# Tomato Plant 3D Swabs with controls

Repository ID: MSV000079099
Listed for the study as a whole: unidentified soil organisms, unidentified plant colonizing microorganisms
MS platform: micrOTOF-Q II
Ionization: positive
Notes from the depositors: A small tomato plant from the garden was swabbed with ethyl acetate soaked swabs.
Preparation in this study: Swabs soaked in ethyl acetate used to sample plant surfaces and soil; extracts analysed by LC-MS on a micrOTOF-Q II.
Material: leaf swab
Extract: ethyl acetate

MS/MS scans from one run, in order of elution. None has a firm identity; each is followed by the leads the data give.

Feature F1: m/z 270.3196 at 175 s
270.317	100	precursor
203.144	8
158.189	10	C10H24N+
156.177	5	C10H22N+
Annotation?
Composition C18H40N+; not identified further. This scan alone may not settle the call.
Ranked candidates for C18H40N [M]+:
  Dimethyldioctylammonium, CCCCCCCC[N+](C)(C)CCCCCCCC: 38%
  none of these: 62%

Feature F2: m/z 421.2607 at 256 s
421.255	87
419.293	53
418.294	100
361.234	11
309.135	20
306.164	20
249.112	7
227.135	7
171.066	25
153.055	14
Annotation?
Best ion formula, uncertain: C22H38NaO6+. This scan alone may not settle the call. Some main peaks are unassigned, so the spectrum may be mixed.

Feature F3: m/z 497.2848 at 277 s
497.278	100	precursor
495.344	11
455.302	2
442.217	12
441.216	25	C24H35NaO4P+ (C4H8 lost)
439.295	2
387.173	2
385.160	4	C20H27NaO4P+
325.185	2
269.128	3	C12H23NaO3P+
Which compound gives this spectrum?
Tentatively bis(2,4-ditert-butylphenyl) hydrogen phosphate, CC(C)(C)c1ccc(OP(=O)(O)Oc2ccc(C(C)(C)C)cc2C(C)(C)C)c(C(C)(C)C)c1 (C28H43O4P, [M+Na]+). Another ion of the same compound would help confirm this.

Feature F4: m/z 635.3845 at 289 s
635.376	100	precursor
633.416	19
632.416	17
576.367	18
575.355	45	C31H52NaO8+ (C2H4O2 lost)
519.289	13	C27H44NaO8+
515.333	15	C29H48NaO6+
269.104	43
251.094	47	C13H15O5+
205.087	15	C12H13O3+
What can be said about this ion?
Ion C33H56NaO10+, likely [M+Na]+ of C33H56O10; structure open.

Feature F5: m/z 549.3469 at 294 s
549.341	100	precursor
547.381	22
546.376	51
491.333	15	C27H48NaO6+ (C2H2O2 lost)
489.318	19	C27H46NaO6+ (C2H4O2 lost)
439.232	9
437.214	15	C21H34NaO8+
434.253	9
377.197	11	C19H30NaO6+
225.078	12	C11H13O5+
Which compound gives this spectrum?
Ion C29H50NaO8+, likely [M+Na]+ of C29H50O8; structure open. This scan alone may not settle the call.

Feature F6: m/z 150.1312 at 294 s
150.129	100	precursor
136.107	8
135.105	54
134.096	11	C9H12N+ (CH4 lost)
Annotation?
Best ion formula, uncertain: C10H16N+.

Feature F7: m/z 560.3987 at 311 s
560.391	100	precursor
558.393	19
557.438	25
501.377	7
500.369	18	C29H51NNaO4+ (C2H4O2 lost)
448.268	12	C23H39NNaO6+
446.253	9	C23H37NNaO6+
388.245	13	C21H35NNaO4+
386.231	6	C21H33NNaO4+
254.136	7	C11H21NNaO4+
Identity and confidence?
Best ion formula, uncertain: C31H55NNaO6+. This scan alone may not settle the call.

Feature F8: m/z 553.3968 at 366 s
315.251	5	C18H35O4+
314.257	18
313.251	100
263.258	5
What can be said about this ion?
Best ion formula, uncertain: C30H58NaO5S+. This scan alone may not settle the call.
Ranked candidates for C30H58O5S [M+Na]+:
  Didodecyl 3,3'-sulphinylbispropionate, CCCCCCCCCCCCOC(=O)CC[S+]([O-])CCC(=O)OCCCCCCCCCCCC: 20%
  none of these: 80%

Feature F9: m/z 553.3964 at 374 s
551.627	8
551.427	18
550.622	9
509.363	6
315.185	10
314.185	34
313.182	100
312.907	5
312.185	8
263.187	4	C13H27O5+
Annotation?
Best ion formula, uncertain: C30H58NaO5S+. This scan alone may not settle the call.
Ranked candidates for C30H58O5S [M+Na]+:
  Didodecyl 3,3'-sulphinylbispropionate, CCCCCCCCCCCCOC(=O)CC[S+]([O-])CCC(=O)OCCCCCCCCCCCC: 24%
  none of these: 76%

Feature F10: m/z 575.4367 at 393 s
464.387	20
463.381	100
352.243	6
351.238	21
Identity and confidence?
Best ion formula, uncertain: C33H60NaO6+. This scan alone may not settle the call.
Ranked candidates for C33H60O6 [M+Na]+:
  tris(2-ethylhexyl) cyclohexane-1,2,4-tricarboxylate, CCCCC(CC)COC(=O)C1CCC(C(=O)OCC(CC)CCCC)C(C(=O)OCC(CC)CCCC)C1: 19%
  tris(2-ethylhexyl) cyclohexane-1,3,5-tricarboxylate, CCCCC(CC)COC(=O)C1CC(C(=O)OCC(CC)CCCC)CC(C(=O)OCC(CC)CCCC)C1: 6%
  none of these: 75%

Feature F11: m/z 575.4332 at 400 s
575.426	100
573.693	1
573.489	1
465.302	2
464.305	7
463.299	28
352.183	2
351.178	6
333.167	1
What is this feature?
Best ion formula, uncertain: C33H60NaO6+. This scan alone may not settle the call.

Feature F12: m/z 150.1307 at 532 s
150.128	100	precursor
136.108	5
135.103	75
134.091	3
120.082	6	C8H10N+ (C2H6 lost)
What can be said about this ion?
Best ion formula, uncertain: C10H16N+.
